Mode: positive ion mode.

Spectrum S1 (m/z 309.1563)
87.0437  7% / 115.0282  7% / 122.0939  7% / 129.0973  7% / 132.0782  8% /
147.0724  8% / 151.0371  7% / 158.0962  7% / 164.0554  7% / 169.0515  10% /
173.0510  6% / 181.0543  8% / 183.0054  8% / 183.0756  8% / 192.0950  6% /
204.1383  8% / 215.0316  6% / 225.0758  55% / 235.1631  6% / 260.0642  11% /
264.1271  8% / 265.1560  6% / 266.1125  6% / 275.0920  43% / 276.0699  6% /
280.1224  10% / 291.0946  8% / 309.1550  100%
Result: By mass alone: 158.0962 C11H12N+, 87.0437 C4H7O2+. No confident formula. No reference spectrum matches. Elutes at 2.6 min.

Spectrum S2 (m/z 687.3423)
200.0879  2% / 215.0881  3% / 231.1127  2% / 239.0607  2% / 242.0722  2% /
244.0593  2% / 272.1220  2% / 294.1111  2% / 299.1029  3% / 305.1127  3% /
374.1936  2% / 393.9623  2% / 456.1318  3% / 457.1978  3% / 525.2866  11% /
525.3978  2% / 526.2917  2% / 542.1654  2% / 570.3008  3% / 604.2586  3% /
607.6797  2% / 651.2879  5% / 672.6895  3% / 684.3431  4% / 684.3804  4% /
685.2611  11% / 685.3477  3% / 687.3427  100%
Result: Ion formula probably C28H56NaO17+. A better scan would help confirm this. Elutes at 2.7 min.

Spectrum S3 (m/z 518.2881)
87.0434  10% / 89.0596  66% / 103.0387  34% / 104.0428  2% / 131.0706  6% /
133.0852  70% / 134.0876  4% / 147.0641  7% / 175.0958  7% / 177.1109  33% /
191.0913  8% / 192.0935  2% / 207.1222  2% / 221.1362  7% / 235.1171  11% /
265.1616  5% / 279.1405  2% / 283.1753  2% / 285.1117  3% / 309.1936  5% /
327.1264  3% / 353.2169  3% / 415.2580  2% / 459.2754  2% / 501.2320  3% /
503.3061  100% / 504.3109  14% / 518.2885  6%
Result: By mass alone: 131.0706 C6H11O3+, 103.0387 C4H7O3+, 89.0596 C4H9O2+, 87.0434 C4H7O2+. Often a marker: 89.0596 (polyethylene glycol unit); isomers are possible. No confident formula. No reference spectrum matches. Elutes at 2.9 min.

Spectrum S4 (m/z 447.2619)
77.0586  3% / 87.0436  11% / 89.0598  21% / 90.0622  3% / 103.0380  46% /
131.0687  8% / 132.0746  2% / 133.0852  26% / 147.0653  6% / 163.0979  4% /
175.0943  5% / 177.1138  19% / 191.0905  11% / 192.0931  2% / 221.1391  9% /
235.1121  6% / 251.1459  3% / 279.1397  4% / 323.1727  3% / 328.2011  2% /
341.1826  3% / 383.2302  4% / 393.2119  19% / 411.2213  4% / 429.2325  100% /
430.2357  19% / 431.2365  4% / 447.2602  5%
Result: By mass alone: 103.0380 C4H7O3+, 89.0598 C4H9O2+, 87.0436 C4H7O2+. Often a marker: 89.0598 (polyethylene glycol unit); isomers are possible. No confident formula. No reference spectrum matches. Elutes at 2.7 min.

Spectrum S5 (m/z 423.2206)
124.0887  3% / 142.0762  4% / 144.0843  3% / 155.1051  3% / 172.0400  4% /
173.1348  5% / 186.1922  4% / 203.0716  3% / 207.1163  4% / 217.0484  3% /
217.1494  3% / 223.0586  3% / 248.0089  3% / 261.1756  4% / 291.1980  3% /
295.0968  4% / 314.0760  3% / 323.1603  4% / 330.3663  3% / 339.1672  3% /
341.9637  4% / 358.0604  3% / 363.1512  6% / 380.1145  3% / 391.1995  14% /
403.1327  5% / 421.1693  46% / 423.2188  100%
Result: Ion formula probably C26H32ClN2O+. A better scan would help confirm this. Elutes at 2.6 min.

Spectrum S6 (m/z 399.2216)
84.0809  7% / 89.0596  99% <C4H9O2+> / 110.9745  7% / 117.0524  15% / 133.0852  100% <C6H13O3+> /
133.9679  8% / 166.0939  7% / 174.0761  7% / 177.1108  36% <C8H17O4+> / 178.1127  10% /
205.1058  20% <C9H17O5+ (loss of C8H18O5)> / 223.0846  6% / 226.0909  7% / 239.1517  8% / 249.1362  12% /
265.1679  10% / 283.1760  12% / 285.0160  7% / 309.1873  7% <C14H29O7+ (loss of C3H6O3)> / 327.2067  9% /
355.2220  6% / 366.1107  10% / 371.2244  78% <C16H35O9+ (loss of CO)> / 372.2233  19% / 381.2209  7% /
385.2340  13% / 397.0853  12% / 399.2254  35% <C17H35O10+ (precursor)>
Result: C17H35O10+; most likely C17H34O10 as [M+H]+. No structure assigned. Confidence 0.79. Elutes at 2.8 min.
Chance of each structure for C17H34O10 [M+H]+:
  38% O=C(O)CCOCCOCCOCCOCCOCCOCCOCCO
  6% COC(=O)COCCOCCOCCOCCOCCOCCOCCO
  56% not listed

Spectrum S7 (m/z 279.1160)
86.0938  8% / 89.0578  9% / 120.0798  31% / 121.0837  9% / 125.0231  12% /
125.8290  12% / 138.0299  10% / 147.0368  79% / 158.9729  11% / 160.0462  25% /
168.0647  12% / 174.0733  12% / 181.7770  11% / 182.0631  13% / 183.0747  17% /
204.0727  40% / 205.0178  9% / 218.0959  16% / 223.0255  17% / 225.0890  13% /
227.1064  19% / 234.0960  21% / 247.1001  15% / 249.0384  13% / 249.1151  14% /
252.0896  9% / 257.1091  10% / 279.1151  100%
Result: By mass alone: 120.0798 C8H10N+. Often a marker: 120.0798 (phenylalanine immonium); isomers are possible. No confident formula. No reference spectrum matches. Elutes at 2.8 min.

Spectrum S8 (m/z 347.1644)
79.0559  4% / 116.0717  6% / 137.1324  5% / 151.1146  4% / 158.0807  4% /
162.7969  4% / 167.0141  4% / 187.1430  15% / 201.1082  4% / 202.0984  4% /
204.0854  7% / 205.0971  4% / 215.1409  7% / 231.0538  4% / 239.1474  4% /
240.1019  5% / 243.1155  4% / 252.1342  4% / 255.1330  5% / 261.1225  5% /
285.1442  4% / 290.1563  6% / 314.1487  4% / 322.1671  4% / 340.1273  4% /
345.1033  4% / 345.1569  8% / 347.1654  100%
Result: By mass alone: 158.0807 C7H12NO3+, 137.1324 C10H17+. No confident formula. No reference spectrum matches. Elutes at 2.7 min.

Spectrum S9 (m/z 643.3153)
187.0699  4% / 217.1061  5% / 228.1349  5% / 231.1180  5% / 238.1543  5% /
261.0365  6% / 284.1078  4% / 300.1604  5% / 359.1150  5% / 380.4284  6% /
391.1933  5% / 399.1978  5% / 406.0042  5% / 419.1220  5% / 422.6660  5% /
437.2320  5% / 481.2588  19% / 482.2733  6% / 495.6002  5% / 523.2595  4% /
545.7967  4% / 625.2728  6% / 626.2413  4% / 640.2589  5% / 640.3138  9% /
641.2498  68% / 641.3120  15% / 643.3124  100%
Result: Ion formula probably C26H52NaO16+. A better scan would help confirm this. Elutes at 2.6 min.

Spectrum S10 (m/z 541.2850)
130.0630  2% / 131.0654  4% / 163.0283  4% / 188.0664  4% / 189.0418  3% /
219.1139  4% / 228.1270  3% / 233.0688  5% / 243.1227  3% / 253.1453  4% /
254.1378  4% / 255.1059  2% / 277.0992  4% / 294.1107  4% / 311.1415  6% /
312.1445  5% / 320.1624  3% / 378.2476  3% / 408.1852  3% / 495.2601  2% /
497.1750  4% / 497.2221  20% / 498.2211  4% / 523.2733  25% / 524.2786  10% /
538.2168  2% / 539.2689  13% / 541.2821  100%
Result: Mass differences fit H2O to 523.2733. No confident formula. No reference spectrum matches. Elutes at 2.7 min.

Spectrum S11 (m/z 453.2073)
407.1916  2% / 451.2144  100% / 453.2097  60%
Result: Ion formula probably C18H38KO10+. Another ion of the same compound would help confirm this. Much of the strong signal is not assigned to this ion. Elutes at 2.6 min.

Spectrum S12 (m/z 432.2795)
89.0597  27% <C4H9O2+> / 103.0389  4% / 133.0851  30% <C6H13O3+> / 134.0894  2% / 177.1112  17% <C8H17O4+> /
178.1153  2% / 221.1381  6% <C10H21O5+> / 265.1649  2% / 327.2026  2% / 371.2250  4% /
415.2529  100% <C18H39O10+ (loss of NH3)> / 416.2569  18% / 417.2566  3% / 432.2791  34% <C18H42NO10+ (precursor)>
Result: Likely Nonaethylene glycol, OCCOCCOCCOCCOCCOCCOCCOCCOCCO (C18H38O10, [M+NH4]+). Confidence 0.87. Elutes at 2.7 min.
Chance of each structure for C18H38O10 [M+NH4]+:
  87% Nonaethylene glycol, OCCOCCOCCOCCOCCOCCOCCOCCOCCO
  13% not listed

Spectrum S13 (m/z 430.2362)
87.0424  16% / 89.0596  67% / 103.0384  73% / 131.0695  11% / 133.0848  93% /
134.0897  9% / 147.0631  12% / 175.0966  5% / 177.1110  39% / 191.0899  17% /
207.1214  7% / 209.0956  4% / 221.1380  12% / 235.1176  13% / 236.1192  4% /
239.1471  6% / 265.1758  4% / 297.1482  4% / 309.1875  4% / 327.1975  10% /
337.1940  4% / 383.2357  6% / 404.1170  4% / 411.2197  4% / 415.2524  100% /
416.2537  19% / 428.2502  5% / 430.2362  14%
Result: By mass alone: 103.0384 C4H7O3+, 89.0596 C4H9O2+. Often a marker: 89.0596 (polyethylene glycol unit); isomers are possible. No confident formula. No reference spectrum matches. Elutes at 2.7 min.

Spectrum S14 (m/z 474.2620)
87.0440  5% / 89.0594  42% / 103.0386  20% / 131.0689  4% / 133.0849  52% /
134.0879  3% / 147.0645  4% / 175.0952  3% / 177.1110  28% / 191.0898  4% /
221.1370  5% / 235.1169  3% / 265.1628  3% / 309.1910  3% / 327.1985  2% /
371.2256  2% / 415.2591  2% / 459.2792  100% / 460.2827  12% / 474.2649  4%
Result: By mass alone: 103.0386 C4H7O3+, 89.0594 C4H9O2+. Often a marker: 89.0594 (polyethylene glycol unit); isomers are possible. No confident formula. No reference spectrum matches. Elutes at 2.8 min.

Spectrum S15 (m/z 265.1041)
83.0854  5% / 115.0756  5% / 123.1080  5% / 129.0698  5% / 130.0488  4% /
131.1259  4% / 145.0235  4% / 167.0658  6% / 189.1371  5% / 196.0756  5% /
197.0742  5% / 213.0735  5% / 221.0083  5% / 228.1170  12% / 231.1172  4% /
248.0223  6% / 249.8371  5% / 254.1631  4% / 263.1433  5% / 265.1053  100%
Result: Composition C12H18NaO5+; not identified further. Another ion of the same compound would help confirm this. Elutes at 2.7 min.

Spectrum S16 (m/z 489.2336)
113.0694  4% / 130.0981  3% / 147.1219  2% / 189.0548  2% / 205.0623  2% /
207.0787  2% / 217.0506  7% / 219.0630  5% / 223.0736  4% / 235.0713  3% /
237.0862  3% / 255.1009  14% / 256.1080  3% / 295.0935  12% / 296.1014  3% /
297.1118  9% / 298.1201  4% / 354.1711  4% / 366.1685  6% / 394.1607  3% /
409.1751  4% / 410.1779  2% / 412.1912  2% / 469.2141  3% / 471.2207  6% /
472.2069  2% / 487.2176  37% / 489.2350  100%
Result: Mass differences fit H2O to 471.2207. Ranked ion formulas (unconfirmed): C24H33N4O7+ 0.55. Top candidate: [M+H]+ of C24H32N4O7. Under C24H33N4O7+: assigned ions: 472.2069 C24H30N3O7+, 471.2207 C24H31N4O6+, 409.1751 C23H25N2O5+, 366.1685 C22H24NO4+, 298.1201 C21H16NO+, 297.1118 C18H17O4+, 296.1014 C16H14N3O3+, 256.1080 C14H14N3O2+, 255.1009 C16H15O3+, 237.0862 C11H13N2O4+, 235.0713 C11H11N2O4+, 223.0736 C15H11O2+, 207.0787 C15H11O+, 189.0548 C11H9O3+, 113.0694 C5H9N2O+. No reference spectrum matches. Elutes at 2.8 min.

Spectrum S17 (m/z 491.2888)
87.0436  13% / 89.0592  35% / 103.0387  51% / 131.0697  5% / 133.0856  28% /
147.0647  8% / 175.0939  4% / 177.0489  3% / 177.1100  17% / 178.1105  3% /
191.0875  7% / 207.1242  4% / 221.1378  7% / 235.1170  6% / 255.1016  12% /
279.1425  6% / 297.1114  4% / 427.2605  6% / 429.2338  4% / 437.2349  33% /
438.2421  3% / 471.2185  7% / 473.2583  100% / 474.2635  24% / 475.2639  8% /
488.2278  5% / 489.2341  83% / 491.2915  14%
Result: Ion formula probably C28H44O5P+. This spectrum alone may not be enough to confirm it. Elutes at 2.8 min.

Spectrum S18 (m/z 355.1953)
89.0601  93% <C4H9O2+> / 130.0631  13% / 133.0863  100% <C6H13O3+> / 134.0875  9% / 150.0541  12% /
152.0702  16% / 159.0919  7% / 159.1146  7% / 162.0549  7% / 177.1089  47% /
178.1218  7% / 187.0558  7% / 205.1068  17% <C9H17O5+ (loss of C6H14O4)> / 210.9852  9% / 234.0965  14% /
239.1427  10% / 240.1182  8% / 249.0997  15% / 276.1179  7% / 279.1161  8% /
281.1267  24% / 283.1754  8% <C12H27O7+ (loss of C3H4O2)> / 310.1549  20% / 311.1599  9% / 327.2010  58% <C14H31O8+ (loss of CO)> /
328.2018  8% / 341.2192  12% / 355.1945  16% <C15H31O9+ (precursor)>
Result: [M+H]+ of C15H30O9; best candidate, uncertain: O=C(O)CCOCCOCCOCCOCCOCCOCCO. Confidence 0.66. Elutes at 2.7 min.
Chance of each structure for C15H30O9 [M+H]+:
  66% O=C(O)CCOCCOCCOCCOCCOCCOCCO
  34% not listed

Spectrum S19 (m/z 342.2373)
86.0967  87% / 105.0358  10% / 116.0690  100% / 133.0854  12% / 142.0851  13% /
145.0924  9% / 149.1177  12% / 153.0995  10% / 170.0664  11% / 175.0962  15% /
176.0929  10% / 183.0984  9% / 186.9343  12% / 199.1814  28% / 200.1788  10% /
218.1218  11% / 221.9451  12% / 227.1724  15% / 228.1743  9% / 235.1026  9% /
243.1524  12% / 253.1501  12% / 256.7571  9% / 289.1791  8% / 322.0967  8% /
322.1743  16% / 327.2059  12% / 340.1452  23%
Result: Ion formula probably C17H32N3O4+. A better scan would help confirm this. Much of the strong signal is not assigned to this ion. Elutes at 2.6 min.

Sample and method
Organism: Homo sapiens
Mass spectrometer: maXis
Study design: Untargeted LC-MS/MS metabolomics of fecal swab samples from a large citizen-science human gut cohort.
Material: feces
Clinical group: unhealthy (not otherwise specified)
Extract: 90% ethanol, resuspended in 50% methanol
Study: AmericanGut3K dataset
Keywords: Fecal
Accession: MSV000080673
